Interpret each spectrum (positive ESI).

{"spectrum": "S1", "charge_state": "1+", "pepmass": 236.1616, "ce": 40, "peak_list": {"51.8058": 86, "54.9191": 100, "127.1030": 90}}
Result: The ion is C12H23NNaO2+. This ion alone may not settle the call. Some main peaks are unassigned, so the spectrum may be mixed. Retention time: 650 s.

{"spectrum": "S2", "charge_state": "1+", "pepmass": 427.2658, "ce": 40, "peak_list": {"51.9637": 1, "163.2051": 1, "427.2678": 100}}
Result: The ion is C21H40NaO7+. This ion alone may not settle the call. Retention time: 666 s.

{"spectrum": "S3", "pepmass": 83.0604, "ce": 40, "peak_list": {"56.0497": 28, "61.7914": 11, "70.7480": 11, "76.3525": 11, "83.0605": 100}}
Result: The ion is C4H7N2+. This scan alone may not settle the call. Retention time: 649 s.

{"spectrum": "S4", "pepmass": 101.0711, "ce": 40, "peak_list": {"56.9651": 27, "59.0606": [17, "C2H7N2+ (C2H2O lost)"], "60.0448": [100, "C2H6NO+ (C2H3N lost)"], "61.0398": 4, "79.0180": 8, "88.0231": 11}}
Result: Best ion formula, uncertain: C4H9N2O+. Retention time: 667 s.

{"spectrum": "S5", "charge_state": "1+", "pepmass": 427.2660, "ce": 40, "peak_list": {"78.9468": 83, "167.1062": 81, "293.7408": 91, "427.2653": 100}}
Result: The ion is C21H40NaO7+. This ion alone may not settle the call. Retention time: 655 s.

{"spectrum": "S6", "pepmass": 74.0601, "ce": 40, "peak_list": {"56.0498": [38, "C3H6N+ (H2O lost)"], "57.0338": [3, "C3H5O+ (NH3 lost)"], "74.0600": [100, "C3H8NO+ precursor"]}}
Result: [M+H]+ of C3H7NO; best candidate, uncertain: Aminoacetone, CC(=O)CN. Retention time: 662 s.
Chance of each structure for C3H7NO [M+H]+: Aminoacetone, CC(=O)CN (0.52); none of these (0.48)

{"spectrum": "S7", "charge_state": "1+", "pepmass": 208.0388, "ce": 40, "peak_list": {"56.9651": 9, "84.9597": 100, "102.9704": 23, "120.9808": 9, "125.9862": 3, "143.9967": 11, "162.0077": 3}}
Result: Likely inorganic or metal-containing ion. Retention time: 667 s.

{"spectrum": "S8", "pepmass": 74.0601, "ce": 40, "peak_list": {"56.0498": [37, "C3H6N+ (H2O lost)"], "57.0338": [2, "C3H5O+ (NH3 lost)"], "74.0599": [100, "C3H8NO+ precursor"]}}
Result: [M+H]+ of C3H7NO; best candidate, uncertain: Aminoacetone, CC(=O)CN. Retention time: 651 s.
Chance of each structure for C3H7NO [M+H]+: Aminoacetone, CC(=O)CN (0.52); none of these (0.48)

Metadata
Organism: Canis lupus familiaris
MS platform: Thermo Q Exactive Orbitrap
Material: serum
Run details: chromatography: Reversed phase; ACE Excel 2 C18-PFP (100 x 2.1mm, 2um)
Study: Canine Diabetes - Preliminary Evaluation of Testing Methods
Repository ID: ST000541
